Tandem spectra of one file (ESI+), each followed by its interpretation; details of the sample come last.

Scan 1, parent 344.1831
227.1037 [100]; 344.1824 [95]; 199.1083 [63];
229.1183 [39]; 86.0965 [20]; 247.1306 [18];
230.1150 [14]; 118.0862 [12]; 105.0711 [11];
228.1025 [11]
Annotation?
[M+H]+ of C15H25N3O6; a weak lead is Pro-Glu-Val, CC(C)C(NC(=O)C(CCC(=O)O)NC(=O)C1CCCN1)C(=O)O or something close to it. Confidence 0.62. tR 0.6 min.
Chance of each structure for C15H25N3O6 [M+H]+: Pro-Glu-Val, CC(C)C(NC(=O)C(CCC(=O)O)NC(=O)C1CCCN1)C(=O)O: 0.62; none of these: 0.38
Peak assignments: 344.1824 C15H26N3O6+ (precursor); 247.1306 C10H19N2O5+ (loss of C5H7NO); 229.1183 C10H17N2O4+ (loss of C5H9NO2); 228.1025 C14H14NO2+ (loss of CH12N2O4); 227.1037 C10H15N2O4+ (loss of C5H11NO2); 199.1083 C9H15N2O3+ (loss of C6H11NO3); 118.0862 C5H12NO2+; 86.0965 C5H12N+

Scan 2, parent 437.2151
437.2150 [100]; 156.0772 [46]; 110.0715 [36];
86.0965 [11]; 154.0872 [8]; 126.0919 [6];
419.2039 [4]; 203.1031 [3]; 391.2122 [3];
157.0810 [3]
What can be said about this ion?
Likely formula C19H30N6O7 ([M+H-H2O]+, ion C19H29N6O6+). This scan alone may not settle the call. Confidence 0.86. tR 0.7 min.
Chance of each structure for C19H30N6O7 [M+H-H2O]+: CCC(C)C(NC(=O)CNC(=O)C(N)CCC(=O)O)C(=O)NC(Cc1cnc[nH]1)C(=O)O (in silico): 0.11; none of these: 0.89
Peak assignments: 437.2150 C19H29N6O6+ (precursor); 419.2039 C19H27N6O5+ (loss of H2O); 156.0772 C6H10N3O2+; 154.0872 C8H12NO2+; 126.0919 C7H12NO+; 110.0715 C5H8N3+; 86.0965 C5H12N+

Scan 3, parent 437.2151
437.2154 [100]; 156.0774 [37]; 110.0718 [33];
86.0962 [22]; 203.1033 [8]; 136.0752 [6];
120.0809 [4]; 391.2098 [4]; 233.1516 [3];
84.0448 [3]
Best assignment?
Likely formula C19H30N6O7 ([M+H-H2O]+, ion C19H29N6O6+). This scan alone may not settle the call. Confidence 0.83. tR 0.7 min.
Chance of each structure for C19H30N6O7 [M+H-H2O]+: CCC(C)C(NC(=O)CNC(=O)C(N)CCC(=O)O)C(=O)NC(Cc1cnc[nH]1)C(=O)O (in silico): 0.11; none of these: 0.89
Peak assignments: 437.2154 C19H29N6O6+ (precursor); 391.2098 C18H27N6O4+ (loss of CH2O2); 233.1516 C11H17N6+; 156.0774 C6H10N3O2+; 136.0752 C8H10NO+; 120.0809 C8H10N+; 110.0718 C5H8N3+; 86.0962 C5H12N+; 84.0448 C4H6NO+

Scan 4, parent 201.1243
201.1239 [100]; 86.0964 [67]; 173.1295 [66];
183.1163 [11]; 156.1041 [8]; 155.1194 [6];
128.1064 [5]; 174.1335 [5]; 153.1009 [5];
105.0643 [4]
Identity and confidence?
Likely formula C9H16N2O3 ([M+H]+, ion C9H17N2O3+). This scan alone may not settle the call. Confidence 0.71. tR 0.7 min.
Chance of each structure: CC(C)CC1N=C(O)C(CO)N=C1O as [M+H]+: 0.11; Cyclo-(Ile-Ser), CCC(C)C1NC(=O)C(CO)NC1=O as [M+H]+: 0.04; Serylleucine, CC(C)CC(NC(=O)C(N)CO)C(=O)O as [M+H-H2O]+: 0.03; none of these: 0.82
Peak assignments: 201.1239 C9H17N2O3+ (precursor); 173.1295 C8H17N2O2+ (loss of CO); 128.1064 C7H14NO+ (loss of C2H3NO2); 86.0964 C5H12N+ (loss of C4H5NO3)

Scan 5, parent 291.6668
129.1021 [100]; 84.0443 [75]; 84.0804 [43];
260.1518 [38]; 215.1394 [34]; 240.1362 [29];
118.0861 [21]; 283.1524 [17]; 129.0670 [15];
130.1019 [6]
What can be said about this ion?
Low-mass fragments fit 84.0804 C5H10N+, 84.0443 C4H6NO+. Often a marker: 84.0804 (lysine or pipecolate immonium), 84.0443 (glutamate or glutamine fragment); isomers are possible. No formula scored well. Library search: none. tR 0.7 min.

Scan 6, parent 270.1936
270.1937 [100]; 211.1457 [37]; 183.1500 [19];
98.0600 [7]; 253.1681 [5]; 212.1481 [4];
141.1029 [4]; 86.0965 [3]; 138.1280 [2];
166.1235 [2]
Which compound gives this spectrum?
Likely formula C12H23N5O2 ([M+H]+, ion C12H24N5O2+). tR 0.7 min.

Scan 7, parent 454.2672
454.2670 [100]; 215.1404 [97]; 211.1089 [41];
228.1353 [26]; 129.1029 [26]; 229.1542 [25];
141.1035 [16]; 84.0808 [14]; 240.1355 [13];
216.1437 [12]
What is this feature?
Likely formula C21H35N5O6 ([M+H]+, ion C21H36N5O6+). Confidence 0.82. tR 0.7 min.
Chance of each structure for C21H35N5O6 [M+H]+: CC(C)C(NC(=O)C1CCCN1C(=O)C(CCCCN)NC(=O)C1CCC(=O)N1)C(=O)O (in silico): 0.10; none of these: 0.90
Peak assignments: 454.2670 C21H36N5O6+ (precursor); 229.1542 C11H21N2O3+; 228.1353 C10H18N3O3+; 215.1404 C10H19N2O3+; 211.1089 C10H15N2O3+; 129.1029 C6H13N2O+; 84.0808 C5H10N+

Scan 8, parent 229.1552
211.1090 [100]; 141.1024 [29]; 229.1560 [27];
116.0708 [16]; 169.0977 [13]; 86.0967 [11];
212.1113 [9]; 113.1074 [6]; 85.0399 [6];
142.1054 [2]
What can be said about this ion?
The ion is C11H21N2O3+. Possibly formed in the source. Some main peaks are unassigned, so the spectrum may be mixed. tR 0.7 min.

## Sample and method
Species: Escherichia coli
Acquired on: maXis 4G
Preparation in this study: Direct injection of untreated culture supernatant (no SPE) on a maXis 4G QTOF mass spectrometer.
Sample: material: culture supernatant; method: direct injection, maXis 4G; setting: American Gut bloom isolates; extract: untreated, no SPE
Study: AMG Bloom Attack untreated supernatant
